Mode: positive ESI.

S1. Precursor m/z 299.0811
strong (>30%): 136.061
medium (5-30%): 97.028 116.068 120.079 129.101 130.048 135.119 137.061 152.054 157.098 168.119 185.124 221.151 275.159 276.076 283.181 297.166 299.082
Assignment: Tentative formulas, best first: C11H15N4O4S+ (score 0.09, explains 59%). Retention 1.8 min.

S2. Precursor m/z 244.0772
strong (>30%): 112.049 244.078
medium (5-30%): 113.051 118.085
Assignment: Ion C8H15NNaO6+, likely [M+Na]+ of C8H15NO6; structure open. This scan alone may not settle the call. Estimated probability 0.74. Retention 0.3 min.
Annotated peaks: 118.085: C5H12NO2+; 244.078: precursor
Structure candidates for C8H15NO6 [M+Na]+, most likely first: 0.17 N-Acetyl-D-Mannosamine, CC(=O)NC(C=O)C(O)C(O)C(O)CO; 0.09 N-acetylglucosamine, CC(=O)NC1C(O)OC(CO)C(O)C1O; 0.74 something else

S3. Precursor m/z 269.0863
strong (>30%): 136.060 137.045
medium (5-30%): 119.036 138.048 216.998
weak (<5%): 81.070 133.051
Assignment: Likely Inosine, O=c1nc[nH]c2c1ncn2C1OC(CO)C(O)C1O (C10H12N4O5, [M+H]+). Estimated probability 0.85. Retention 0.7 min.
Annotated peaks: 81.070: C6H9+; 136.060: C4H10NO4+; 137.045: C5H5N4O+
Structure candidates for C10H12N4O5 [M+H]+, most likely first: 0.85 Inosine, O=c1nc[nH]c2c1ncn2C1OC(CO)C(O)C1O; 0.15 something else

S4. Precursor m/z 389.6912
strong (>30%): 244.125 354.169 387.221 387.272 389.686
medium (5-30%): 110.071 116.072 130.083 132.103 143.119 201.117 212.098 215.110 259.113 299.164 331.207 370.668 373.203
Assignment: Low-mass fragments fit 143.119 C7H15N2O+, 132.103 C6H14NO2+. Retention 1.9 min.

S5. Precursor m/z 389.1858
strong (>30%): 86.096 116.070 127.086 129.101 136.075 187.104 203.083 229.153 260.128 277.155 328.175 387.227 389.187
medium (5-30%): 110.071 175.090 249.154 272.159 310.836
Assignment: Low-mass fragments fit 116.070 C5H10NO2+, 86.096 C5H12N+. Possible markers: 86.096 (leucine or isoleucine immonium). Retention 2.1 min.

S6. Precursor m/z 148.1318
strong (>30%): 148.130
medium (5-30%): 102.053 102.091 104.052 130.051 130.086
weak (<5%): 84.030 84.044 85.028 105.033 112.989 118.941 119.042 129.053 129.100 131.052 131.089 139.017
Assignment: Mass differences fit C2H6O to 102.091. Retention 0.5 min.

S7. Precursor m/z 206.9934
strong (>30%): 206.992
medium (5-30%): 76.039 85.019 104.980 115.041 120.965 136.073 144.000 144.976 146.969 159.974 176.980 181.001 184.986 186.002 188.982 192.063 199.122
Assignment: Mass differences fit H2O to 188.982. Retention 1.0 min.

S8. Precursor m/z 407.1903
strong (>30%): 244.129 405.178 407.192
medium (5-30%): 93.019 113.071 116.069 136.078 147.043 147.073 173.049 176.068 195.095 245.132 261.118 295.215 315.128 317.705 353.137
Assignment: Low-mass fragments fit 116.069 C5H10NO2+, 113.071 C5H9N2O+. Retention 1.8 min.

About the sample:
Source: Mus musculus
Instrument: maXis
Preparation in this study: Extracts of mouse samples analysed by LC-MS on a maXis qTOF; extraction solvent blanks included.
Run details: genotype: wild type; model: MUP-uPA
Title: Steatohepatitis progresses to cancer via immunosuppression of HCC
Tags: HCC, NAFLD, NASH
